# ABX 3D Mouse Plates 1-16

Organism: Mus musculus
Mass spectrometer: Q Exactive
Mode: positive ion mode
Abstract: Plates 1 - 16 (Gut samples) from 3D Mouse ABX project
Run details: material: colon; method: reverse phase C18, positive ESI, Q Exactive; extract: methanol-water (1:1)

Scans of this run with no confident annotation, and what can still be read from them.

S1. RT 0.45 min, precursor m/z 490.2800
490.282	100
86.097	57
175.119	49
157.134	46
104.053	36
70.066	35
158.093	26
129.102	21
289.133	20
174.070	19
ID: Ion formula probably C20H40N7O5S+. Estimated probability 0.53.
Peaks: 70.066 C4H8N+; 86.097 C5H12N+; 104.053 C4H10NS+; 129.102 C6H13N2O+; 157.134 C8H17N2O+; 158.093 C6H12N3O2+; 174.070 C6H12N3OS+; 175.119 C6H15N4O2+; 289.133 C11H21N4O3S+; 490.282 C20H40N7O5S+ (precursor)

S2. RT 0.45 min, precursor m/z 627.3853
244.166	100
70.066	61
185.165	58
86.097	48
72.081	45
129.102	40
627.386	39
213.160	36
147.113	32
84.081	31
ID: Ion C28H51N8O8+, likely [M+H]+ of C28H50N8O8; structure open. Estimated probability 0.80.
Peaks: 70.066 C4H8N+; 72.081 C4H10N+; 84.081 C5H10N+; 86.097 C5H12N+; 129.102 C6H13N2O+; 147.113 C6H15N2O2+; 185.165 C10H21N2O+; 213.160 C11H21N2O2+; 244.166 C11H22N3O3+; 627.386 C28H51N8O8+ (precursor)

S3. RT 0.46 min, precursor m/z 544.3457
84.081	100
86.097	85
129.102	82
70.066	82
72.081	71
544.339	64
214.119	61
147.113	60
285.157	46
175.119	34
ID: Low-mass fragments fit 147.113 C6H15N2O2+, 129.102 C6H13N2O+, 86.097 C5H12N+, 84.081 C5H10N+, 72.081 C4H10N+, 70.066 C4H8N+. Formula: undetermined. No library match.

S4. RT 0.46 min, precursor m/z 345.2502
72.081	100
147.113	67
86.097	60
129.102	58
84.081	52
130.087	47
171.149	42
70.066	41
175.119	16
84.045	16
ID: Tentatively valylvalyllysine, CC(C)C(N)C(=O)NC(C(=O)NC(CCCCN)C(=O)O)C(C)C or a related isomer (C16H32N4O4, [M+H]+). Likely class: Polypeptides. Estimated probability 0.63.
Peaks: 70.066 C4H8N+; 72.081 C4H10N+; 84.045 C4H6NO+; 84.081 C5H10N+; 86.097 C5H12N+; 129.102 C6H13N2O+; 130.087 C6H12NO2+; 147.113 C6H15N2O2+; 171.149 C9H19N2O+; 175.119 C6H15N4O2+
Candidates for C16H32N4O4 [M+H]+, with the chance of each: valylvalyllysine, CC(C)C(N)C(=O)NC(C(=O)NC(CCCCN)C(=O)O)C(C)C 0.63; not listed 0.37

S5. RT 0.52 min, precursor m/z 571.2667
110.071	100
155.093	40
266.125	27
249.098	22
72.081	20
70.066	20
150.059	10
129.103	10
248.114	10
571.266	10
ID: [M+H]+ of C23H38N8O7S; probably CSCCC(NC(=O)C(NC(=O)CNC(=O)C(CCC(N)=O)NC(=O)C(N)Cc1cnc[nH]1)C(C)C)C(=O)O or a near isomer. Estimated probability 0.72.
Peaks: 70.066 C4H8N+; 72.081 C4H10N+; 110.071 C5H8N3+; 129.103 C6H13N2O+; 150.059 C5H12NO2S+; 155.093 C6H11N4O+; 266.125 C11H16N5O3+; 571.266 C23H39N8O7S+ (precursor)
Candidates for C23H38N8O7S [M+H]+, with the chance of each: CSCCC(NC(=O)C(NC(=O)CNC(=O)C(CCC(N)=O)NC(=O)C(N)Cc1cnc[nH]1)C(C)C)C(=O)O 0.72; not listed 0.28

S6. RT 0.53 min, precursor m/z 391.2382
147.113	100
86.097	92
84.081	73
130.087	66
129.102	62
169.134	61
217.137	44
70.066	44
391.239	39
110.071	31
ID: Ion C17H35N4O4S+, likely [M+H]+ of C17H34N4O4S; structure open. Likely class: Polypeptides. Estimated probability 0.99.
Peaks: 70.066 C4H8N+; 84.081 C5H10N+; 86.097 C5H12N+; 110.071 C5H8N3+; 129.102 C6H13N2O+; 130.087 C6H12NO2+; 147.113 C6H15N2O2+; 169.134 C9H17N2O+; 217.137 C10H21N2OS+; 391.239 C17H35N4O4S+ (precursor)
Candidates for C17H34N4O4S [M+H]+, with the chance of each: Leu-Met-Lys, CSCCC(NC(=O)C(N)CC(C)C)C(=O)NC(CCCCN)C(=O)O 0.15; isoleucylmethionyllysine, CCC(C)C(N)C(=O)NC(CCSC)C(=O)NC(CCCCN)C(=O)O 0.06; not listed 0.79

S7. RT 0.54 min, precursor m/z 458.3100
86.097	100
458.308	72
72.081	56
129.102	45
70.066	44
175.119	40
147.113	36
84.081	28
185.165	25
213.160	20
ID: Ion C20H40N7O5+, likely [M+H]+ of C20H39N7O5; structure open. A better scan would help confirm this. Estimated probability 0.78.
Peaks: 70.066 C4H8N+; 72.081 C4H10N+; 84.081 C5H10N+; 86.097 C5H12N+; 129.102 C6H13N2O+; 147.113 C6H15N2O2+; 175.119 C6H15N4O2+; 185.165 C10H21N2O+; 213.160 C11H21N2O2+; 458.308 C20H40N7O5+ (precursor)

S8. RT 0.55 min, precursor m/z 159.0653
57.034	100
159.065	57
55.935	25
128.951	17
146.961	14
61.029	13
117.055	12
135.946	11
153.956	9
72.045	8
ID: Ion formula probably C7H11O4+. May be an in-source fragment. Estimated probability 0.74.
Peaks: 57.034 C3H5O+; 61.029 C2H5O2+; 117.055 C5H9O3+; 159.065 C7H11O4+ (precursor)

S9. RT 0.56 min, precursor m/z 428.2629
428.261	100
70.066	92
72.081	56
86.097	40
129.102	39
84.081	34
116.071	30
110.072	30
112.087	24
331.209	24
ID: Ion C18H34N7O5+, likely [M+H]+ of C18H33N7O5; structure open. Estimated probability 0.82.
Peaks: 70.066 C4H8N+; 72.081 C4H10N+; 84.081 C5H10N+; 86.097 C5H12N+; 110.072 C5H8N3+; 112.087 C5H10N3+; 116.071 C5H10NO2+; 129.102 C6H13N2O+; 331.209 C13H27N6O4+; 428.261 C18H34N7O5+ (precursor)
Candidates for C18H33N7O5 [M+H]+, with the chance of each: CC(C)C(N)C(=O)NCC(=O)NC(CCCNC(=N)N)C(=O)N1CCCC1C(=O)O (in silico) 0.10; not listed 0.90

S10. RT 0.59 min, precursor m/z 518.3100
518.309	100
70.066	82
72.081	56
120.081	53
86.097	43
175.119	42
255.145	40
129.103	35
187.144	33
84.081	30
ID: Low-mass fragments fit 129.103 C6H13N2O+, 120.081 C8H10N+, 86.097 C5H12N+, 84.081 C5H10N+, 72.081 C4H10N+, 70.066 C4H8N+. Formula: undetermined. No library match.

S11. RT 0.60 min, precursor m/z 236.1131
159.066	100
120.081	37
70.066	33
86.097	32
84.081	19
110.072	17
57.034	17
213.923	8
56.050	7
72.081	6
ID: Ion formula probably C9H18NO6+. Estimated probability 0.90.
Peaks: 57.034 C3H5O+; 159.066 C7H11O4+

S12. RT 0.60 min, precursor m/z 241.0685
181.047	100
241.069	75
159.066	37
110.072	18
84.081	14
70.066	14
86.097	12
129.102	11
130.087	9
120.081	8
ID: Losses from the precursor: C2H4O2 to 181.047. Low-mass fragments fit 159.066 C7H11O4+, 120.081 C8H10N+, 110.072 C5H8N3+, 70.066 C4H8N+. Formula: undetermined. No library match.

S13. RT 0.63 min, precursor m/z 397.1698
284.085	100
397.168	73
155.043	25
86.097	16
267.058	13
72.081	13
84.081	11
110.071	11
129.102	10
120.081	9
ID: Ion formula probably C15H26N4NaO7+. Estimated probability 0.67.
Peaks: 72.081 C4H10N+; 84.081 C5H10N+; 86.097 C5H12N+; 110.071 C5H8N3+; 120.081 C8H10N+; 129.102 C6H13N2O+; 155.043 C4H8N2NaO3+; 267.058 C9H12N2NaO6+; 284.085 C9H15N3NaO6+; 397.168 C15H26N4NaO7+ (precursor)

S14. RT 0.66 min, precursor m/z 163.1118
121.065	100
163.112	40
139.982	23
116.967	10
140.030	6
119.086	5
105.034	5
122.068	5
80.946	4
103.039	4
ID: Ion C11H15O+, likely [M+H]+ of C11H14O; structure open. Estimated probability 0.89.
Peaks: 105.034 C7H5O+; 119.086 C9H11+; 121.065 C8H9O+; 163.112 C11H15O+ (precursor)
Candidates for C11H14O [M+H]+, with the chance of each: 4'-Isopropylacetophenone, CC(=O)c1ccc(C(C)C)cc1 0.44; not listed 0.56

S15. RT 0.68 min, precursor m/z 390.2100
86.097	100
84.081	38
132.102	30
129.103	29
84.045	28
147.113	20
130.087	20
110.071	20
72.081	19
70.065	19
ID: Low-mass fragments fit 147.113 C6H15N2O2+, 132.102 C6H14NO2+, 130.087 C6H12NO2+, 129.103 C6H13N2O+, 110.071 C5H8N3+, 86.097 C5H12N+, 84.081 C5H10N+, 84.045 C4H6NO+, 72.081 C4H10N+, 70.065 C4H8N+. Formula: undetermined. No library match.
